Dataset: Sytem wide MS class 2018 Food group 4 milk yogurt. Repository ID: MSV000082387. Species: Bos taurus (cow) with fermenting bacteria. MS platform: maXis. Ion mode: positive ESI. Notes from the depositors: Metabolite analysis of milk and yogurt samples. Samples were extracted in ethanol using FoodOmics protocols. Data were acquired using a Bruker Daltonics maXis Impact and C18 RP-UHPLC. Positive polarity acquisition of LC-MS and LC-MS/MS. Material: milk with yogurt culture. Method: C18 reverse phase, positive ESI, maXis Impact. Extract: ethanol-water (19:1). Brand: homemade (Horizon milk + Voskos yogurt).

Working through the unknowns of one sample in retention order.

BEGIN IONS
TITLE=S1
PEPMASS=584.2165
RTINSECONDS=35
145.0493 42 C6H9O4+
162.0555 152 C9H8NO2+
163.0609 93 C6H11O5+
242.0115 130 C3H9NNaO10+
272.0655 42
353.0894 51
362.0989 250
365.1053 999 C12H22NaO11+
366.1089 171
END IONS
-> Ion formula probably C21H39NNaO16+. This ion alone may not settle the call.

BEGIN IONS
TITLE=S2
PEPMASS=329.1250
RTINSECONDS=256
149.0601 167 C9H9O2+ loss of C7H8N4O2
159.0915 662 C10H11N2+ loss of C6H6N2O4
184.0871 999 C11H10N3+ loss of C5H7NO4
186.1017 343
214.0977 177 C12H12N3O+ loss of C4H5NO3
257.1049 336
258.0877 502 C13H12N3O3+ loss of C3H5NO
283.0834 233 C14H11N4O3+ loss of C2H6O
301.0941 321 C14H13N4O4+ loss of C2H4
329.1247 341 precursor
END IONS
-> Ion formula probably C16H17N4O4+.

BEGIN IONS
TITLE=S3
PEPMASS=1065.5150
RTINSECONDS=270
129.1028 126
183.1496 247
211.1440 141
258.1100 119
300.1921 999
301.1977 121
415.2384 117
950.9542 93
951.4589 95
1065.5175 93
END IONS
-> By mass alone: 129.1028 C6H13N2O+. No confident formula. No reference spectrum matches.

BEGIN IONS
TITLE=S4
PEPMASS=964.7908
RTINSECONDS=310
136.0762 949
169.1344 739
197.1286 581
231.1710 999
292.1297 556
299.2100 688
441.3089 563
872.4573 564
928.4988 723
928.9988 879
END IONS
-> By mass alone: 169.1344 C9H17N2O+, 136.0762 C8H10NO+. No confident formula. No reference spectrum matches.

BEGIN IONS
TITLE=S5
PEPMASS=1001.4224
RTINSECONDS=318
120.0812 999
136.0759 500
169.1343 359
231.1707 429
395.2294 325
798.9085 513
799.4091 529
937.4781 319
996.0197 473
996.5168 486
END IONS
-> By mass alone: 169.1343 C9H17N2O+, 136.0759 C8H10NO+, 120.0812 C8H10N+. No confident formula. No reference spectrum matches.

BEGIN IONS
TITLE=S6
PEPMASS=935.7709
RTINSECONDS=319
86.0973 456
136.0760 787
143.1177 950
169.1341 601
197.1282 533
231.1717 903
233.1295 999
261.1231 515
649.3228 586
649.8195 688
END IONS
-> By mass alone: 169.1341 C9H17N2O+, 136.0760 C8H10NO+, 86.0973 C5H12N+. No confident formula. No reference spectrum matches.

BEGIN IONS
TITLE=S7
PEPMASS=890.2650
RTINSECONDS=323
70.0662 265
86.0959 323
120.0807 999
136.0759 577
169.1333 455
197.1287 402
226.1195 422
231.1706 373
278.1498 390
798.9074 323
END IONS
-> By mass alone: 136.0759 C8H10NO+, 120.0807 C8H10N+, 86.0959 C5H12N+. No confident formula. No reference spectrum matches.

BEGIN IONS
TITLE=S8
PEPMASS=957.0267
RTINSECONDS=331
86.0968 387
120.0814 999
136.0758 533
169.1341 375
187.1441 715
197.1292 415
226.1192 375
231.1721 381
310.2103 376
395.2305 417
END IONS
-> By mass alone: 169.1341 C9H17N2O+, 136.0758 C8H10NO+, 120.0814 C8H10N+, 86.0968 C5H12N+. No confident formula. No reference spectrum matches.

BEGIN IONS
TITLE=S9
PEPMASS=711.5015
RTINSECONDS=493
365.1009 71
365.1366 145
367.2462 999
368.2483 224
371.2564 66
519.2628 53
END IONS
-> Ranked ion formulas (unconfirmed): C38H72NaO10+ (91% of fragment height). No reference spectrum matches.

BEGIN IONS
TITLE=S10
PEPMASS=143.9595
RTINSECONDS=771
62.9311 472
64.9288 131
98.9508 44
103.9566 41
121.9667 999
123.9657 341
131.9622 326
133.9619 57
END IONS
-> Likely inorganic or metal-containing ion.
